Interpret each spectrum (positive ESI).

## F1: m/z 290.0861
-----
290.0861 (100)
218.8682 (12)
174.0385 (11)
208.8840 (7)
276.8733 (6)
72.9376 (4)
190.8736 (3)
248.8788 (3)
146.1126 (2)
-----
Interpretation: Tentative composition C10H13N5NaO4+. A better scan would help confirm this. Retention time: 3.4 min. Energy setting: 40.

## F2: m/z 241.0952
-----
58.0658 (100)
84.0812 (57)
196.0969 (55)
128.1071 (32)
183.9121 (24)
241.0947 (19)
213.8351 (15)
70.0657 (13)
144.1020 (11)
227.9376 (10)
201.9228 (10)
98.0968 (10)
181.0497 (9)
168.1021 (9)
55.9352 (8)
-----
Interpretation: Small ions: 98.0968 C6H12N+, 84.0812 C5H10N+, 70.0657 C4H8N+, 58.0658 C3H8N+. Tentative formulas, best first: C12H14N2NaO2+ (72% of fragment height). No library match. The spectrum may be mixed. Retention time: 3.4 min. Energy setting: 40.

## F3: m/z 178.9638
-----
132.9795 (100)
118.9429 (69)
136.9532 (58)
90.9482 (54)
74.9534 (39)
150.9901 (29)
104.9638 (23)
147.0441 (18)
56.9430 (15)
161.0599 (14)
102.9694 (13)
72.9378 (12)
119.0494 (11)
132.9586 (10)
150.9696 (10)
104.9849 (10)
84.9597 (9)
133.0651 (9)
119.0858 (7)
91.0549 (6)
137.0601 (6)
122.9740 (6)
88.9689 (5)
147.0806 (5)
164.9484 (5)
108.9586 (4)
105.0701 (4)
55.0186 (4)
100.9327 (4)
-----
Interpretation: Reads as inorganic or metal-containing ion. (p = 0.80) The spectrum may be mixed. Retention time: 3.4 min. Energy setting: 40.

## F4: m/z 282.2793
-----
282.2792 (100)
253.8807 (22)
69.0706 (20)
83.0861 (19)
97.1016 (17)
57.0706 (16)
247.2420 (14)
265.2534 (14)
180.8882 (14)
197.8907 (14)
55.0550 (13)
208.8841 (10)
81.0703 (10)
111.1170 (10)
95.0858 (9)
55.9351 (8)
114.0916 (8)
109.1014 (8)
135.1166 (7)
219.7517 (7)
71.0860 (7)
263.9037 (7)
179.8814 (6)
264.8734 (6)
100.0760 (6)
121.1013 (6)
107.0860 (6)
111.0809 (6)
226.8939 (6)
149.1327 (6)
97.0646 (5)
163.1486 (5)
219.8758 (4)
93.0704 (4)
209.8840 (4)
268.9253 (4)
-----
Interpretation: Ion formula C18H36NO+; adduct and structure open. (p = 0.98). Retention time: 3.4 min. Energy setting: 40.
Peaks:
- m/z 55.0550 C4H7+
- m/z 57.0706 C4H9+
- m/z 69.0706 C5H9+
- m/z 71.0860 C5H11+
- m/z 81.0703 C6H9+
- m/z 83.0861 C6H11+
- m/z 93.0704 C7H9+
- m/z 95.0858 C7H11+
- m/z 97.0646 C6H9O+
- m/z 97.1016 C7H13+
- m/z 100.0760 C5H10NO+
- m/z 107.0860 C8H11+
- m/z 109.1014 C8H13+
- m/z 111.0809 C7H11O+
- m/z 111.1170 C8H15+
- m/z 114.0916 C6H12NO+
- m/z 121.1013 C9H13+
- m/z 135.1166 C10H15+
- m/z 149.1327 C11H17+
- m/z 247.2420 C18H31+
- m/z 265.2534 C18H33O+
- m/z 282.2792 C18H36NO+ (precursor)

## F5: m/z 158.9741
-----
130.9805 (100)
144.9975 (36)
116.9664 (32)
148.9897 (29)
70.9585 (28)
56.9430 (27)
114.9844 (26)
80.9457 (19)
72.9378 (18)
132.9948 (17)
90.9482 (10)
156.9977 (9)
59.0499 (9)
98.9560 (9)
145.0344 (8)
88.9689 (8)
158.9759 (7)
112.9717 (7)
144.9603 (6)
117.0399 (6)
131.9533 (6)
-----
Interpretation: Reads as inorganic or metal-containing ion. (p = 0.80). Retention time: 3.4 min. Energy setting: 40.

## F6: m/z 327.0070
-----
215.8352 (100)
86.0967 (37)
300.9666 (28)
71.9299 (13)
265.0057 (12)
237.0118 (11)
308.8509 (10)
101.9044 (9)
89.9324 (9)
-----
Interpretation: Reads as inorganic or metal-containing ion. (p = 0.65). Retention time: 3.4 min. Energy setting: 40.

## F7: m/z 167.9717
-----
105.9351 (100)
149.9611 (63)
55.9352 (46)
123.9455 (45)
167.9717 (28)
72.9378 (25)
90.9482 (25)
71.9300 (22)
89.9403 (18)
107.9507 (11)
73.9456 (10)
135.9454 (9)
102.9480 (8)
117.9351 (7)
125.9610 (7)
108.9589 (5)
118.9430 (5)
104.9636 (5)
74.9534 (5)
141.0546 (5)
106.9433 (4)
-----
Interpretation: Reads as inorganic or metal-containing ion. (p = 0.80). Retention time: 3.4 min. Energy setting: 40.

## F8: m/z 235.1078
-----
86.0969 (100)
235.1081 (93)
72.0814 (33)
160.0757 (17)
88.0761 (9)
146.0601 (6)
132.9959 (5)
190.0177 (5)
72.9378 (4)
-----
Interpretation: Ion C12H15N2O3+, likely [M+H]+ of C12H14N2O3; structure open. The spectrum may be mixed. Retention time: 3.4 min. Energy setting: 40.

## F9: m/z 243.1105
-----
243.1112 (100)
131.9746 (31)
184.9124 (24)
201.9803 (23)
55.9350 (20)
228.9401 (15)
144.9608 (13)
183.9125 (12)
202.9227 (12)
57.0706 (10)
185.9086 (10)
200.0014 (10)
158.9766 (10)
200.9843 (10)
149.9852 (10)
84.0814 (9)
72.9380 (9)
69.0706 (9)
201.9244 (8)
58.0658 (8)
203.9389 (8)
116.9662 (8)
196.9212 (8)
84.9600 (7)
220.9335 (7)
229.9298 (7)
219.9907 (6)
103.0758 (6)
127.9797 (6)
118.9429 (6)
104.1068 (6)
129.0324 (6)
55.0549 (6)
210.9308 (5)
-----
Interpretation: Ion formula C12H16N2NaO2+; adduct and structure open. Another ion of the same compound would help confirm this. The spectrum may be mixed. Retention time: 3.4 min. Energy setting: 40.

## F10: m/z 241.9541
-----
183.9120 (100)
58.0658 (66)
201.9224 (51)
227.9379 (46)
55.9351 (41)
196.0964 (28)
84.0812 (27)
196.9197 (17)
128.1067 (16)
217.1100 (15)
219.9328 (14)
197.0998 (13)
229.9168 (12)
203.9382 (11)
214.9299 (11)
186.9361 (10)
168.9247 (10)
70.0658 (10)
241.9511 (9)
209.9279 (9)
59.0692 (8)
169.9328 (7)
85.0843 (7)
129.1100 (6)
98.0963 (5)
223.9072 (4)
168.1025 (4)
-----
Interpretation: Probably not a sample metabolite as such: iron adduct ion, FeC4H10O6S+. (p = 0.90) The spectrum may be mixed. Retention time: 3.4 min. Energy setting: 40.

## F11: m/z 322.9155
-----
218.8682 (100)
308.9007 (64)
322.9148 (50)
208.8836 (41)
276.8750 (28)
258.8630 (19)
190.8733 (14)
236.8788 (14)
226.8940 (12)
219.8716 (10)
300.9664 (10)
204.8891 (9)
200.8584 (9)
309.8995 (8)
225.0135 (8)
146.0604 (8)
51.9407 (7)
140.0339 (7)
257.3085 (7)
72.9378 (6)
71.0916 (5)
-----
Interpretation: Reads as inorganic or metal-containing ion. (p = 0.80). Retention time: 3.4 min. Energy setting: 40.

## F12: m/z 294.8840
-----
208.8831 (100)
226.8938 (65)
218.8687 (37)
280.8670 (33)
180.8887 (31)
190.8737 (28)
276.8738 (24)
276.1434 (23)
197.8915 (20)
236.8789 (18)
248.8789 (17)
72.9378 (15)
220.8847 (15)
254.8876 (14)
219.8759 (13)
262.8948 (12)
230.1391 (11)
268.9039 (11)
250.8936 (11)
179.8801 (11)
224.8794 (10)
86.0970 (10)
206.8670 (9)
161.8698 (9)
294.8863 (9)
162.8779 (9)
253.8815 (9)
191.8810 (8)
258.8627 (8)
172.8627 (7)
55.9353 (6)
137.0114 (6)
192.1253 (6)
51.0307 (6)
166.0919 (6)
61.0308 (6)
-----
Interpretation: Reads as inorganic or metal-containing ion. (p = 0.80) The spectrum may be mixed. Retention time: 3.4 min. Energy setting: 40.

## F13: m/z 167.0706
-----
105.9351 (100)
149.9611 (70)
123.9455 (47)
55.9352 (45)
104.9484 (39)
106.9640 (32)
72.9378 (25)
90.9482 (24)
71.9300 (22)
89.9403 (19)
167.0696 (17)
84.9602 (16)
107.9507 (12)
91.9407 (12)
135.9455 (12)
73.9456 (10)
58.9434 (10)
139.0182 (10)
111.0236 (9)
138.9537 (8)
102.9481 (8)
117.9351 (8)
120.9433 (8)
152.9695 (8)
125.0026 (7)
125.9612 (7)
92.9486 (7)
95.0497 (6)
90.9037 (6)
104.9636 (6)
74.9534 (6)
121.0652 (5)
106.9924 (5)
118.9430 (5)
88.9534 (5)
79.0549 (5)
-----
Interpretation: Ion formula C9H11O3+; adduct and structure open. May be an in-source fragment. Some main peaks are unassigned, so the spectrum may be mixed. The spectrum may be mixed. Retention time: 3.4 min. Energy setting: 40.

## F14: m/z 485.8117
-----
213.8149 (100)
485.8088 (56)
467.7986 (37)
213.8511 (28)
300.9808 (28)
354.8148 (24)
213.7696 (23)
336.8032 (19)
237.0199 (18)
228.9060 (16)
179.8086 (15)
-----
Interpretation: Reads as inorganic or metal-containing ion. (p = 0.65). Retention time: 3.4 min. Energy setting: 40.

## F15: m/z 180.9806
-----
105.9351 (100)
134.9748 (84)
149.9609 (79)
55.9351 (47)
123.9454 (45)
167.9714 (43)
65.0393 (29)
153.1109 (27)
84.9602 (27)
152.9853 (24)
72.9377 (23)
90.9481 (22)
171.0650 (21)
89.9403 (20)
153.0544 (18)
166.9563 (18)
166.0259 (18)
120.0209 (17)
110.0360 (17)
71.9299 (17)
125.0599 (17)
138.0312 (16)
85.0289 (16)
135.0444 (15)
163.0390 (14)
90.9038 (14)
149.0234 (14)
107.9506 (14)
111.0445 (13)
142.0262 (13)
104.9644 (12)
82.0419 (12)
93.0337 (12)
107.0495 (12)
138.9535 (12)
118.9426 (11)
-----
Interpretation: Reads as inorganic or metal-containing ion. (p = 0.80) The spectrum may be mixed. Retention time: 3.4 min. Energy setting: 40.

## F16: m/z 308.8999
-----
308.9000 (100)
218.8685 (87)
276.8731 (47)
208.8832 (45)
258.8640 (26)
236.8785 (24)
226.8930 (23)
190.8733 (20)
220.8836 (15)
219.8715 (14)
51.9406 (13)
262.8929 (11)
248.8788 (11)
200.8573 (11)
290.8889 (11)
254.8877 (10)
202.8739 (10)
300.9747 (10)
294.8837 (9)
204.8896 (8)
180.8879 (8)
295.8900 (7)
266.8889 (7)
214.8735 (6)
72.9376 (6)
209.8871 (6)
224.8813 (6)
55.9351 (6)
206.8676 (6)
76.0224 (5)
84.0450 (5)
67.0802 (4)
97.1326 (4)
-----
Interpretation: Reads as inorganic or metal-containing ion. (p = 0.80). Retention time: 3.4 min. Energy setting: 40.

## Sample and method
Organism or sample type: Triticum aestivum
MS platform: Thermo Q Exactive HF-X Orbitrap
Method: positive polarity, C18
Strain: Zhengmai 7698
Extract: 80% methanol
Material: grain
Run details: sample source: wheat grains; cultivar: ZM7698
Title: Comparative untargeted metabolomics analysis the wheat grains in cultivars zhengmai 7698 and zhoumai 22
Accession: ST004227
